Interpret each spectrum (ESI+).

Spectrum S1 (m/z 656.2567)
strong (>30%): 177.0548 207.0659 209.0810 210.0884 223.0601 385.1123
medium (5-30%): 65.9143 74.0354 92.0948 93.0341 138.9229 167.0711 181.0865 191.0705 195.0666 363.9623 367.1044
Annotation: Ion C30H42NO15+, likely [M+NH4]+ of C30H38O15; structure open. Estimated probability 0.81. Observed at 123 s.
Peaks:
- m/z 385.1123 C17H21O10+
- m/z 367.1044 C17H19O9+
- m/z 223.0601 C11H11O5+
- m/z 210.0884 C11H14O4+•
- m/z 209.0810 C11H13O4+
- m/z 207.0659 C11H11O4+
- m/z 191.0705 C11H11O3+
- m/z 181.0865 C10H13O3+
- m/z 177.0548 C10H9O3+
- m/z 167.0711 C9H11O3+
- m/z 93.0341 C6H5O+

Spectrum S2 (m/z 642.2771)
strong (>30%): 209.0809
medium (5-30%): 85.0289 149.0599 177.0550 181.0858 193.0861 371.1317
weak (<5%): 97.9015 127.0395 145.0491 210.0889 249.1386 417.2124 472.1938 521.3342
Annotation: Ion C30H44NO14+, likely [M+NH4]+ of C30H40O14; structure open. Estimated probability 0.86. Observed at 124 s.
Peaks:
- m/z 209.0809 C11H13O4+
- m/z 193.0861 C11H13O3+
- m/z 181.0858 C10H13O3+
- m/z 177.0550 C10H9O3+
- m/z 149.0599 C9H9O2+
- m/z 85.0289 C4H5O2+

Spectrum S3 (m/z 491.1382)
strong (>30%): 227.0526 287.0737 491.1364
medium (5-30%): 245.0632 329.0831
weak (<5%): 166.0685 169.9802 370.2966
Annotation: Tentatively CC(=O)OCC1OC(CO)(OC2OC(CO)C(O)C(OC(C)=O)C2O)C(O)C1OC(C)=O or a related isomer (C18H28O14, [M+Na]+). Estimated probability 0.50. Observed at 124 s.
Peaks:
- m/z 491.1364 C18H28NaO14+ (precursor)
- m/z 329.0831 C12H18NaO9+
- m/z 287.0737 C10H16NaO8+
- m/z 245.0632 C8H14NaO7+
- m/z 227.0526 C8H12NaO6+
Candidates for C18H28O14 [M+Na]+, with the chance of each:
- CC(=O)OCC1OC(OC2(CO)OC(COC(C)=O)C(OC(C)=O)C2O)C(O)C(O)C1O, p=0.06
- CC(=O)OCC1OC(OC2(COC(C)=O)OC(CO)C(O)C2O)C(O)C(OC(C)=O)C1O, p=0.04
- CC(=O)OCC1OC(CO)(OC2OC(CO)C(O)C(OC(C)=O)C2O)C(O)C1OC(C)=O, p=0.03
- other, p=0.87

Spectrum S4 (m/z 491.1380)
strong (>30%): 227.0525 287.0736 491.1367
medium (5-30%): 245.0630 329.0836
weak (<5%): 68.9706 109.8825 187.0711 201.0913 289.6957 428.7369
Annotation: Tentatively CC(=O)OCC1OC(CO)(OC2OC(CO)C(O)C(OC(C)=O)C2O)C(O)C1OC(C)=O or a related isomer (C18H28O14, [M+Na]+). Estimated probability 0.50. Observed at 125 s.
Peaks:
- m/z 491.1367 C18H28NaO14+ (precursor)
- m/z 329.0836 C12H18NaO9+
- m/z 287.0736 C10H16NaO8+
- m/z 245.0630 C8H14NaO7+
- m/z 227.0525 C8H12NaO6+
Candidates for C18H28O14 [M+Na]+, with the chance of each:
- CC(=O)OCC1OC(OC2(CO)OC(COC(C)=O)C(OC(C)=O)C2O)C(O)C(O)C1O, p=0.06
- CC(=O)OCC1OC(OC2(COC(C)=O)OC(CO)C(O)C2O)C(O)C(OC(C)=O)C1O, p=0.04
- CC(=O)OCC1OC(CO)(OC2OC(CO)C(O)C(OC(C)=O)C2O)C(O)C1OC(C)=O, p=0.03
- other, p=0.87

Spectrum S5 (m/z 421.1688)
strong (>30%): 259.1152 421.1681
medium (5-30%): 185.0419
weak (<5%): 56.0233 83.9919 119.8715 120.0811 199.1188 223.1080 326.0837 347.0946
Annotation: Precursor loses C6H10O5 to 259.1152. Fragments with one fitting formula: 120.0811 C8H10N+. Observed at 125 s.

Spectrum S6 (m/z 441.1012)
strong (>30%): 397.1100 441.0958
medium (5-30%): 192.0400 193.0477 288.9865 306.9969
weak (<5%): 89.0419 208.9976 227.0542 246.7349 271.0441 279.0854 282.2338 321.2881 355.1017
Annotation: Precursor loses C3H2O3 to 355.1017. Observed at 125 s.

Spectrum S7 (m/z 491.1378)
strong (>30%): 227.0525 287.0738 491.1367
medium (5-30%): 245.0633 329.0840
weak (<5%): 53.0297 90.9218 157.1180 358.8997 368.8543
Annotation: Tentatively CC(=O)OCC1OC(CO)(OC2OC(CO)C(O)C(OC(C)=O)C2O)C(O)C1OC(C)=O or a related isomer (C18H28O14, [M+Na]+). Estimated probability 0.51. Observed at 126 s.
Peaks:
- m/z 491.1367 C18H28NaO14+ (precursor)
- m/z 329.0840 C12H18NaO9+
- m/z 287.0738 C10H16NaO8+
- m/z 245.0633 C8H14NaO7+
- m/z 227.0525 C8H12NaO6+
Candidates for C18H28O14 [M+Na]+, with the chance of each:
- CC(=O)OCC1OC(OC2(CO)OC(COC(C)=O)C(OC(C)=O)C2O)C(O)C(O)C1O, p=0.06
- CC(=O)OCC1OC(OC2(COC(C)=O)OC(CO)C(O)C2O)C(O)C(OC(C)=O)C1O, p=0.04
- CC(=O)OCC1OC(CO)(OC2OC(CO)C(O)C(OC(C)=O)C2O)C(O)C1OC(C)=O, p=0.03
- other, p=0.87

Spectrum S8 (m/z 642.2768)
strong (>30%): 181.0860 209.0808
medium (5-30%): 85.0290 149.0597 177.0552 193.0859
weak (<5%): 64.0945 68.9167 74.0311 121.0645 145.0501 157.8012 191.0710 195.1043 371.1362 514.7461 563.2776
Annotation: Ion C30H44NO14+, likely [M+NH4]+ of C30H40O14; structure open. Estimated probability 0.86. Observed at 126 s.
Peaks:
- m/z 209.0808 C11H13O4+
- m/z 193.0859 C11H13O3+
- m/z 181.0860 C10H13O3+
- m/z 177.0552 C10H9O3+
- m/z 149.0597 C9H9O2+
- m/z 145.0501 C6H9O4+
- m/z 85.0290 C4H5O2+

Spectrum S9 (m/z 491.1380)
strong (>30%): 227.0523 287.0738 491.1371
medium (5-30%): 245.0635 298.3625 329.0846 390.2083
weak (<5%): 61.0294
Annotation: Tentatively CC(=O)OCC1OC(CO)(OC2OC(CO)C(O)C(OC(C)=O)C2O)C(O)C1OC(C)=O or a related isomer (C18H28O14, [M+Na]+). Estimated probability 0.51. Observed at 127 s.
Peaks:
- m/z 491.1371 C18H28NaO14+ (precursor)
- m/z 329.0846 C12H18NaO9+
- m/z 287.0738 C10H16NaO8+
- m/z 245.0635 C8H14NaO7+
- m/z 227.0523 C8H12NaO6+
- m/z 61.0294 C2H5O2+
Candidates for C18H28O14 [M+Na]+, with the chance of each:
- CC(=O)OCC1OC(OC2(CO)OC(COC(C)=O)C(OC(C)=O)C2O)C(O)C(O)C1O, p=0.06
- CC(=O)OCC1OC(OC2(COC(C)=O)OC(CO)C(O)C2O)C(O)C(OC(C)=O)C1O, p=0.04
- CC(=O)OCC1OC(CO)(OC2OC(CO)C(O)C(OC(C)=O)C2O)C(O)C1OC(C)=O, p=0.03
- other, p=0.87

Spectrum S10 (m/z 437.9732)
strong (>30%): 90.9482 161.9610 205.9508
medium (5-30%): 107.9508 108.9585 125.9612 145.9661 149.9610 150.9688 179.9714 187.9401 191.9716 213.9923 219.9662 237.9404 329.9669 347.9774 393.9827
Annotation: Reads as inorganic or metal-containing ion. Estimated probability 0.80. Observed at 137 s.

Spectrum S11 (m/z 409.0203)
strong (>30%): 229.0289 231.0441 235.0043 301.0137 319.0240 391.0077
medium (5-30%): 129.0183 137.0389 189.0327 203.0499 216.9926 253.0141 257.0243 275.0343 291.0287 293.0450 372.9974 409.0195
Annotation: Reads as metal adduct ion. Estimated probability 0.76. Observed at 137 s.

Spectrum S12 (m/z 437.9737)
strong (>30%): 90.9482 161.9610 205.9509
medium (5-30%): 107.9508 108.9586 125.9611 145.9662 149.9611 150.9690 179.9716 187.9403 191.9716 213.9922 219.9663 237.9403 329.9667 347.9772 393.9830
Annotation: Reads as inorganic or metal-containing ion. Estimated probability 0.80. Observed at 138 s.

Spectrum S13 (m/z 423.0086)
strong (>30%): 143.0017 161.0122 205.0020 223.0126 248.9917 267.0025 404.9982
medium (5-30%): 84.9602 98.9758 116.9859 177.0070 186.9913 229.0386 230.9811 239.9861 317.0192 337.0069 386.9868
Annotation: Reads as metal adduct ion. Estimated probability 0.62. Observed at 138 s.

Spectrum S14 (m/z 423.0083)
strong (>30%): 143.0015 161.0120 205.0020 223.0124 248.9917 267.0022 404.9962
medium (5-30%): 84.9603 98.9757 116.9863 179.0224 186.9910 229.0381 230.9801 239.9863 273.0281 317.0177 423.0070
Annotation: Reads as metal adduct ion. Estimated probability 0.62. Observed at 139 s.

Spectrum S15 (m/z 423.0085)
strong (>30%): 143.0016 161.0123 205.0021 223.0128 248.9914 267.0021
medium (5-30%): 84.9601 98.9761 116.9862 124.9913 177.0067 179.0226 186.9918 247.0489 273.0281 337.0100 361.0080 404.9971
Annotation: Reads as metal adduct ion. Estimated probability 0.62. Observed at 140 s.

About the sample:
Source: Ananas comosus
MS platform: Orbitrap Fusion
Run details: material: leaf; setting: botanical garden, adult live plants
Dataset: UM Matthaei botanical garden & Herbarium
Tags: Plant peptides
